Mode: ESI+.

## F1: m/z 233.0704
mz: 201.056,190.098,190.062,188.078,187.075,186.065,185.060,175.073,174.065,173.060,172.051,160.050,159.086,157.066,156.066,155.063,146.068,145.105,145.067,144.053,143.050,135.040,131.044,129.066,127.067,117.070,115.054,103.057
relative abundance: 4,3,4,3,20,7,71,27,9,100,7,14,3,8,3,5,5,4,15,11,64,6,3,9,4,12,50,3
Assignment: Probably not a sample metabolite as such: calcium adduct ion, CaC8H17O5+. Confidence 0.51. tR 8.2 min.

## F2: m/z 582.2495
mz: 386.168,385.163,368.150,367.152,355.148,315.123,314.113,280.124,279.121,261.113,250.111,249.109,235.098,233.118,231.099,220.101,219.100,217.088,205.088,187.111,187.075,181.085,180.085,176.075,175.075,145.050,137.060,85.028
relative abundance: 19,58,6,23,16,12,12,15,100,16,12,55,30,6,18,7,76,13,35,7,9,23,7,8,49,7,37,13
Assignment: Likely formula C28H36O12 ([M+NH4]+, ion C28H40NO12+). Confidence 0.84. tR 8.1 min.
Annotated peaks: 85.028 = C4H5O2+ | 137.060 = C8H9O2+ | 145.050 = C6H9O4+ | 175.075 = C11H11O2+ | 180.085 = C6H14NO5+ | 181.085 = C10H13O3+ | 187.075 = C12H11O2+ | 187.111 = C13H15O+ | 205.088 = C12H13O3+ | 219.100 = C13H15O3+ | 231.099 = C14H15O3+ | 233.118 = C14H17O3+ | 235.098 = C13H15O4+ | 249.109 = C14H17O4+ | 261.113 = C15H17O4+ | 279.121 = C15H19O5+ | 315.123 = C18H19O5+ | 368.150 = C14H26NO10+ | 385.163 = C22H25O6+

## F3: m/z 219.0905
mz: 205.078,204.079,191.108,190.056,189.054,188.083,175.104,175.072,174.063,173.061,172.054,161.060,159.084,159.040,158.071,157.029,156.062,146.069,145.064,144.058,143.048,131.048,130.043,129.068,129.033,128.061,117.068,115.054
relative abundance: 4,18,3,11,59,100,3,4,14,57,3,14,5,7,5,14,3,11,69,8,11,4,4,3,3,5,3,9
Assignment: Probably not a sample metabolite as such: calcium adduct ion, CaC8H19O4+. Confidence 0.66. tR 8.0 min.

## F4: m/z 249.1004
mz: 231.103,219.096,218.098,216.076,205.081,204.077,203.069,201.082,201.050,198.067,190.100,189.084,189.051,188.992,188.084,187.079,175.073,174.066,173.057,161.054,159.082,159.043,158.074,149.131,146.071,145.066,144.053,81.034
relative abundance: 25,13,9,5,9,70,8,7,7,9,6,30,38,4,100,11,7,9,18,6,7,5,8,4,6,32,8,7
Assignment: Probably not a sample metabolite as such: calcium adduct ion, CaC12H19NO2+. Confidence 0.65. tR 8.0 min.

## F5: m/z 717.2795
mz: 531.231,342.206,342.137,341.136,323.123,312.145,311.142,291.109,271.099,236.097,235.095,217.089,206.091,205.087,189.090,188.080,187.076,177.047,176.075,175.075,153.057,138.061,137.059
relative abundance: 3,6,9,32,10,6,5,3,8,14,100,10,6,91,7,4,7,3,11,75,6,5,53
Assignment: Likely formula C36H44O15 ([M+H]+, ion C36H45O15+). Confidence 0.82. tR 6.3 min.
Annotated peaks: 137.059 = C8H9O2+ | 175.075 = C11H11O2+ | 187.076 = C12H11O2+ | 189.090 = C12H13O2+ | 205.087 = C12H13O3+ | 235.095 = C13H15O4+ | 311.142 = C23H19O+

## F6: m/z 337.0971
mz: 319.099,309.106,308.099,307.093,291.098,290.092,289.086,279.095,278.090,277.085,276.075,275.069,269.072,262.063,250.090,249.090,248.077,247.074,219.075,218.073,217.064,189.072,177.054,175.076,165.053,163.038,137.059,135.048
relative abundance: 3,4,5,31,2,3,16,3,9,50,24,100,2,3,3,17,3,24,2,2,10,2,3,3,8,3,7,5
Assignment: Reads as metal adduct ion. Confidence 0.64. tR 7.5 min.

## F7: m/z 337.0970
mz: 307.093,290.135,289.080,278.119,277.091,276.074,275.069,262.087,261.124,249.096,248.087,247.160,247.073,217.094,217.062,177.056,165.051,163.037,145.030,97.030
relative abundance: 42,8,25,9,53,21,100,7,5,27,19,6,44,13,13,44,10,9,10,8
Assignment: Reads as metal adduct ion. Confidence 0.64. tR 7.0 min.

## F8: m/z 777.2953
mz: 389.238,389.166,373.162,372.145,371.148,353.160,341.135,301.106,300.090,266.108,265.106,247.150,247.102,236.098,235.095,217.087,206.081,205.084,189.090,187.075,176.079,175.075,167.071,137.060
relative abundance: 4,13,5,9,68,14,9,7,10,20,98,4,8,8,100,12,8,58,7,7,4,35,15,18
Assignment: Best ion formula, uncertain: C38H49O17+. Confidence 0.69. tR 6.9 min.
Annotated peaks: 137.060 = C8H9O2+ | 167.071 = C9H11O3+ | 175.075 = C11H11O2+ | 187.075 = C12H11O2+ | 189.090 = C12H13O2+ | 205.084 = C12H13O3+ | 217.087 = C13H13O3+ | 235.095 = C13H15O4+ | 265.106 = C14H17O5+ | 301.106 = C17H17O5+ | 353.160 = C18H25O7+ | 371.148 = C21H23O6+ | 389.166 = C14H29O12+

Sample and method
Sample origin: Eremophila macdonnellii
MS platform: micrOTOF-Q II
Study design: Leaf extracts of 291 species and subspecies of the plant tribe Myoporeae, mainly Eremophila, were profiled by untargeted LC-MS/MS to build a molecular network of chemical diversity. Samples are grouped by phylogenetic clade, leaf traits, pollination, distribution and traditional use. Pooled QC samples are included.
Run details: phylogenetic clade: h; material: leaf extract; setting: eremean
Study: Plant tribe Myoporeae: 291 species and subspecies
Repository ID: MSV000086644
